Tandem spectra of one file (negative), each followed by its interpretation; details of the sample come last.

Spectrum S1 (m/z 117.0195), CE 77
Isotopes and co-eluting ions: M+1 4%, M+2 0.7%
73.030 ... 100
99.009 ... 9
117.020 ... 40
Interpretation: Losses from the precursor: CO2 to 73.030. Fragments: 99.009 C4H3O3-, 73.030 C3H5O2-. Tentatively Succinic acid, O=C(O)CCC(=O)O or a related isomer (C4H6O4, [M-H]-). Retention time: 474 s.
Structure candidates for C4H6O4 [M-H]-, most likely first: Succinic acid, O=C(O)CCC(=O)O: 0.47; something else: 0.53

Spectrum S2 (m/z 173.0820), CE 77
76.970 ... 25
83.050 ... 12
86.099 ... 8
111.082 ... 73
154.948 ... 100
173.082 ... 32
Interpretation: Main product ions: 111.082 C7H11O-, 83.050 C5H7O-. C8H13O4-; most likely C8H14O4 as [M-H]-. No structure assigned. The spectrum may be mixed. Retention time: 472 s.

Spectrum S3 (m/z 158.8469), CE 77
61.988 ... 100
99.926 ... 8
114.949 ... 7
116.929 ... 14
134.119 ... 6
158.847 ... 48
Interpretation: Reads as inorganic or metal-containing ion. This scan alone may not settle the call. The spectrum may be mixed. Retention time: 464 s.

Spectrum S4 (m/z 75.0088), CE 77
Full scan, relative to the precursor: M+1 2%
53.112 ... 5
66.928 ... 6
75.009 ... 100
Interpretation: Ion formula C2H3O3-; adduct and structure open. This scan alone may not settle the call. Retention time: 470 s.

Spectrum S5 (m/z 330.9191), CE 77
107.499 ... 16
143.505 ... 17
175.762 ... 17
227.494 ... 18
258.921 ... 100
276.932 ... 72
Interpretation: Reads as inorganic or metal-containing ion. Retention time: 471 s.

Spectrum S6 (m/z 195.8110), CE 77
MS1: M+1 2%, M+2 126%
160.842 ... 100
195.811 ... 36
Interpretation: Reads as inorganic or metal-containing ion. This scan alone may not settle the call. Retention time: 470 s.

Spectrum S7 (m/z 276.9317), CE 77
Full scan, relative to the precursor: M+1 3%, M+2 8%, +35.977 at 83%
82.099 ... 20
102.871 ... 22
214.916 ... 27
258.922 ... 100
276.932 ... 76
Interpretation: Reads as inorganic or metal-containing ion. Retention time: 473 s.

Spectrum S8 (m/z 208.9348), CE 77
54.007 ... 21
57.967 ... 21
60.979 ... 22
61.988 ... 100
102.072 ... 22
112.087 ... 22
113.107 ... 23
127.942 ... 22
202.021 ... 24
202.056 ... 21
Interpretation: Tentative composition C5H3Cl2N2OS-. This scan alone may not settle the call. Some main peaks are unassigned, so the spectrum may be mixed. Retention time: 468 s.

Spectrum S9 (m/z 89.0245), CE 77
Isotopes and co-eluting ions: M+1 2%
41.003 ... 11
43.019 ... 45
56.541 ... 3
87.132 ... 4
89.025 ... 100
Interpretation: Losses from the precursor: CH2O2 to 43.019. Fragments: 43.019 C2H3O-, 41.003 C2HO-. Ion formula C3H5O3-; adduct and structure open. Retention time: 471 s.

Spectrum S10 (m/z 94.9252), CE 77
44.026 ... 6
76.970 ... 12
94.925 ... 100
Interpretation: Reads as inorganic or metal-containing ion. This scan alone may not settle the call. Retention time: 478 s.

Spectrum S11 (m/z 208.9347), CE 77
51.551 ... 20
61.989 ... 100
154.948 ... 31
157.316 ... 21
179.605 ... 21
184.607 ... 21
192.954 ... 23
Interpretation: Tentative composition C5H3Cl2N2OS-. This scan alone may not settle the call. Some main peaks are unassigned, so the spectrum may be mixed. Retention time: 463 s.

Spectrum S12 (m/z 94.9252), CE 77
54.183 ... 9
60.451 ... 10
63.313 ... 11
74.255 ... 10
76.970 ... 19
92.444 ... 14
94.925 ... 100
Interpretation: Reads as inorganic or metal-containing ion. This scan alone may not settle the call. Retention time: 471 s.

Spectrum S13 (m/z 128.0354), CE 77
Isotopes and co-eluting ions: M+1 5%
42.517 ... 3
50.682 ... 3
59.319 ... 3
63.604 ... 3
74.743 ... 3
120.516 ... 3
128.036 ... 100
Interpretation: Ion formula C5H6NO3-; adduct and structure open. This scan alone may not settle the call. Retention time: 478 s.

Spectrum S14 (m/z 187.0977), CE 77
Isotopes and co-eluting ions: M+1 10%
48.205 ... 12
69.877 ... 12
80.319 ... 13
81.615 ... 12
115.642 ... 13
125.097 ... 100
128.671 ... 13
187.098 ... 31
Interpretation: C9H15O4-; most likely C9H16O4 as [M-H]-. No structure assigned. This scan alone may not settle the call. Retention time: 475 s.
Structure candidates for C9H16O4 [M-H]-, most likely first: Azelaic acid, O=C(O)CCCCCCCC(=O)O: 0.41; something else: 0.59

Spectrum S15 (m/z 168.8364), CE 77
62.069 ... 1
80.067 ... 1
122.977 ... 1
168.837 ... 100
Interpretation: Reads as inorganic or metal-containing ion. This scan alone may not settle the call. Retention time: 462 s.

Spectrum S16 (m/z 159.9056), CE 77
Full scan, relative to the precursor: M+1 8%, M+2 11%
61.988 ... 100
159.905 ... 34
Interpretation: Reads as inorganic or metal-containing ion. This scan alone may not settle the call. Retention time: 464 s.

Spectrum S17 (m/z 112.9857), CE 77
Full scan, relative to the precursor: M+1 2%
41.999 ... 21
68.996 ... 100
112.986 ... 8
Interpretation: Losses from the precursor: CO2 to 68.996. [M-H]- of C2HF3O2; best candidate, uncertain: Trifluoroacetic acid, O=C(O)C(F)(F)F. Likely class: Carboxylic acids and derivatives. Retention time: 474 s.
Structure candidates for C2HF3O2 [M-H]-, most likely first: Trifluoroacetic acid, O=C(O)C(F)(F)F: 0.64; something else: 0.36

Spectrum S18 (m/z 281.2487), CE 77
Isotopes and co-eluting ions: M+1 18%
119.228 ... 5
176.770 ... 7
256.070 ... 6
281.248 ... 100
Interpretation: Ion formula C18H33O2-; adduct and structure open. This scan alone may not settle the call. Retention time: 477 s.

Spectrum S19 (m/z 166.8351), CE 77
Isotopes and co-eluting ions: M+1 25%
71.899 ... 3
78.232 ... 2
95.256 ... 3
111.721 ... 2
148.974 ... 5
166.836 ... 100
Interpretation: Reads as inorganic or metal-containing ion. This scan alone may not settle the call. Retention time: 465 s.

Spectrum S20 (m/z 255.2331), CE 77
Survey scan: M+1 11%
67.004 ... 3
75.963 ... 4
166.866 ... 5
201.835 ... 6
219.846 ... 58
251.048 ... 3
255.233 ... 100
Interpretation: Tentative composition C16H31O2-. Retention time: 463 s.

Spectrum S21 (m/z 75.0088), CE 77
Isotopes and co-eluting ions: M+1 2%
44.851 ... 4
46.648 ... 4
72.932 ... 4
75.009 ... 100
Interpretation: Ion formula C2H3O3-; adduct and structure open. This scan alone may not settle the call. Retention time: 474 s.

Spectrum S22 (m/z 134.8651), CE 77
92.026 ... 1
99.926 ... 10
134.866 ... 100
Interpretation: Reads as inorganic or metal-containing ion. This scan alone may not settle the call. The spectrum may be mixed. Retention time: 478 s.

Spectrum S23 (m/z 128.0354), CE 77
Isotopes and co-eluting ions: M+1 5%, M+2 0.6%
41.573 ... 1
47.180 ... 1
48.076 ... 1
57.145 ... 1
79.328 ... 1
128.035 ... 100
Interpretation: Ion formula C5H6NO3-; adduct and structure open. This scan alone may not settle the call. Retention time: 470 s.

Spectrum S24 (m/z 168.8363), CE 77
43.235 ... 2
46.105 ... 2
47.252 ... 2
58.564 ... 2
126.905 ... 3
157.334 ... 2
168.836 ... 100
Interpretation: Reads as inorganic or metal-containing ion. This scan alone may not settle the call. Retention time: 472 s.

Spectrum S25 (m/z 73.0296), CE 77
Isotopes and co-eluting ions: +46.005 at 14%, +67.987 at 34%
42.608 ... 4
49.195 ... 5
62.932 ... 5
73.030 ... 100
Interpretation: Ion formula C3H5O2-; adduct and structure open. This scan alone may not settle the call. Retention time: 471 s.

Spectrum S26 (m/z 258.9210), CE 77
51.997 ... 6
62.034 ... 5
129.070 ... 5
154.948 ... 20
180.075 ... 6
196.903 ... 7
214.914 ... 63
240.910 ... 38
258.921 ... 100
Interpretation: Reads as inorganic or metal-containing ion. Retention time: 475 s.

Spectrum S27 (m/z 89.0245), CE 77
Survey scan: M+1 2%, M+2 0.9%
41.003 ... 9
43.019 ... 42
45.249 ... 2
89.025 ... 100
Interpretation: Losses from the precursor: CH2O2 to 43.019. Assigned ions: 43.019 C2H3O-, 41.003 C2HO-. Ion formula C3H5O3-; adduct and structure open. Retention time: 477 s.

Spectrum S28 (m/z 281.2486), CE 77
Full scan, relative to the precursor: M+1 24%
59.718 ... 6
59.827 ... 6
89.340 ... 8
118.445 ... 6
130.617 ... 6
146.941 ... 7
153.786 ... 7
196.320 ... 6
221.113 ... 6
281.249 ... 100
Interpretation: Ion formula C18H33O2-; adduct and structure open. This scan alone may not settle the call. Retention time: 466 s.

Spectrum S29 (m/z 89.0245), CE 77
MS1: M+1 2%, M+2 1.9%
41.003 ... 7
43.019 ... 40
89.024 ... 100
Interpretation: Losses from the precursor: CH2O2 to 43.019. Peaks explained: 43.019 C2H3O-, 41.003 C2HO-. Ion formula C3H5O3-; adduct and structure open. Retention time: 463 s.

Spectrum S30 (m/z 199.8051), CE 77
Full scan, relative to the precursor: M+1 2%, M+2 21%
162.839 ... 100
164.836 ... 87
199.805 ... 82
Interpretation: Reads as inorganic or metal-containing ion. This scan alone may not settle the call. Retention time: 478 s.

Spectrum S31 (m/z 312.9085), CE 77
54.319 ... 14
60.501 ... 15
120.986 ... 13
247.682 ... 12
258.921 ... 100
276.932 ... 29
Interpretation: Reads as inorganic or metal-containing ion. This scan alone may not settle the call. Retention time: 469 s.

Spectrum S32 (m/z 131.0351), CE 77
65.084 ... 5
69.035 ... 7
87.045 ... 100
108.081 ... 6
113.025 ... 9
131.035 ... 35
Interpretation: Losses from the precursor: CO2 to 87.045. Assigned ions: 113.025 C5H5O3-, 87.045 C4H7O2-. [M-H]- of C5H8O4; best candidate, uncertain: Glutaric acid, O=C(O)CCCC(=O)O. The spectrum may be mixed. Retention time: 472 s.
Structure candidates for C5H8O4 [M-H]-, most likely first: Glutaric acid, O=C(O)CCCC(=O)O: 0.52; Methylsuccinic acid, CC(CC(=O)O)C(=O)O: 0.04; 2-hydroxy-2-methyl-3-oxobutanoic acid, CC(=O)C(C)(O)C(=O)O: 0.03; something else: 0.41

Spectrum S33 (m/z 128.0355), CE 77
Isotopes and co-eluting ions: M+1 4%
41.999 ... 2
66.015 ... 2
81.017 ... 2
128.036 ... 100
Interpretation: Ion formula C5H6NO3-; adduct and structure open. Retention time: 474 s.

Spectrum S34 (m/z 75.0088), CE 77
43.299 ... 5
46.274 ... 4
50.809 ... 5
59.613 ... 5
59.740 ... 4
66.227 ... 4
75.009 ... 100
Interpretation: Ion formula C2H3O3-; adduct and structure open. This scan alone may not settle the call. Retention time: 478 s.

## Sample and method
Species: Escherichia coli
MS platform: Thermo Orbitrap Exploris 240
Sample: dose: 4x MIC; strain: clinical isolate; time: 2 h; material: bacterial cell pellet
Project: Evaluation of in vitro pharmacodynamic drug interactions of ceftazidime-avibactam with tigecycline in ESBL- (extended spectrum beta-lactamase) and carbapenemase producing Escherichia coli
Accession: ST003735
